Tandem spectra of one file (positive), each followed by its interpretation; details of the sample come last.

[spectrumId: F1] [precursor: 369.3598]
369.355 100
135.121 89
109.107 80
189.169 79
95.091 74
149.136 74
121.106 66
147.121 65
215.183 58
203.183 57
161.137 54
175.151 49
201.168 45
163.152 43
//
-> Unassigned. Elutes at 509 s.

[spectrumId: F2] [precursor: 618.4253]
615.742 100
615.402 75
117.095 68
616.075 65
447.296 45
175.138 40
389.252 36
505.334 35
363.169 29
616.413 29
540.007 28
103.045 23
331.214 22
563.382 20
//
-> Tentative composition C32H60NO10+. This spectrum alone may not be enough to confirm it. Some main peaks are unassigned, so the spectrum may be mixed. Elutes at 540 s.

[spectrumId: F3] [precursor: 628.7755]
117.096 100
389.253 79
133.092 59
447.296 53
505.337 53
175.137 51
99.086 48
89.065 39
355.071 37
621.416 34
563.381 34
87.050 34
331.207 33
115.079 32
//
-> Likely siloxane background ion. This scan alone may not settle the call. Estimated probability 0.86. Elutes at 541 s.

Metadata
Source: Mus musculus
Mass spectrometer: impact
This injection: infection phase: post; time: day 49 post-infection; treatment: uninfected control; method: LC-MS C18 positive ESI, maXis Impact; health: healthy; extract: 50% methanol; latitude and longitude as deposited: 32.84 N, 117.26 W; material: feces
Keywords: Chagas, fecal, Trypanosoma cruzi
